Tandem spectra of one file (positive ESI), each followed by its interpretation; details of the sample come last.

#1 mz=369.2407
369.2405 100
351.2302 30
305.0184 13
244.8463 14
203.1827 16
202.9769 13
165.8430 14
Ion formula probably C22H34NaO3+. A better scan would help confirm this. Observed at 6.7 min.

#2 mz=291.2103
291.2094 100 precursor
209.1330 25 C16H17+ (C6H10 lost)
207.1179 9 C16H15+ (C6H12 lost)
195.1159 9
181.1015 13 C14H13+
171.1175 6 C13H15+
135.1172 9 C10H15+
133.1015 9 C10H13+
121.1014 6 C9H13+
119.0857 8 C9H11+
107.0855 12 C8H11+
93.0698 10 C7H9+
81.0699 11 C6H9+
79.0541 7 C6H7+
68.8862 6
67.0546 6 C5H7+
Ion formula probably C22H27+. Observed at 6.6 min.

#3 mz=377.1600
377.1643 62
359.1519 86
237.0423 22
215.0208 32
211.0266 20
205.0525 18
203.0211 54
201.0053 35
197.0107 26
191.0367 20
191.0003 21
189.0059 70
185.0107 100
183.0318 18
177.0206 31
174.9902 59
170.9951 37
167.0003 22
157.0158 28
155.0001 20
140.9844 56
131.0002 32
Likely metal adduct ion. Observed at 6.6 min.

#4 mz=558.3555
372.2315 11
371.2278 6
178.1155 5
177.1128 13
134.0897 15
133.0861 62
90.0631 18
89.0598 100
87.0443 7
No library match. Formula: undetermined. Small ions: 133.0861 C6H13O3+, 89.0598 C4H9O2+, 87.0443 C4H7O2+. Possible markers: 133.0861 (polyethylene glycol unit), 89.0598 (polyethylene glycol unit). Observed at 7.0 min.

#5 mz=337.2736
337.2737 100 precursor
296.0156 9
291.1262 9
273.1143 14
238.7867 8
218.8692 13
121.1008 9 C9H13+
119.0856 7 C9H11+
109.1012 40 C8H13+
107.0855 8 C8H11+
105.9447 8
105.0701 8 C8H9+
95.0857 84 C7H11+
93.0698 32 C7H9+
83.0858 33 C6H11+
81.0701 63 C6H9+
79.0545 8 C6H7+
69.0703 41 C5H9+
67.0547 52 C5H7+
55.0548 14 C4H7+
52.9639 5
A weak lead: MG 18:2, C21H38O4, [M+H-H2O]+. Observed at 6.7 min.

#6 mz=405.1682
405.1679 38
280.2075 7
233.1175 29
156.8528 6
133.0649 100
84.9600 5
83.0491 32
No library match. Formula candidates: C25H25O5+ (74% of fragment height). Small ions: 83.0491 C5H7O+. Observed at 6.9 min.

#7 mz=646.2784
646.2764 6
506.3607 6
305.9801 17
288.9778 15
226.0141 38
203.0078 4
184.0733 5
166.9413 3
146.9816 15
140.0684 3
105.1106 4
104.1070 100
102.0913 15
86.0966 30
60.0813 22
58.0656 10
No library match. Formula: undetermined. Small ions: 104.1070 C5H14NO+, 102.0913 C5H12NO+, 86.0966 C5H12N+, 60.0813 C3H10N+, 58.0656 C3H8N+. Possible markers: 104.1070 (choline). Observed at 6.8 min.

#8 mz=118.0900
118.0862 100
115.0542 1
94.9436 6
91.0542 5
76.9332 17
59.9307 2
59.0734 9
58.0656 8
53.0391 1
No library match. Formula: undetermined. Observed at 6.6 min.

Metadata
Species: Mus musculus
Mass spectrometer: Q Exactive
Preparation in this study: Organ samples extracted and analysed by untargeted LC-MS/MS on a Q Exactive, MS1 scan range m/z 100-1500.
This injection: sex: female
Data set: ABX 3D Mouse Plates 22-28
Tags: 3DMouse
Repository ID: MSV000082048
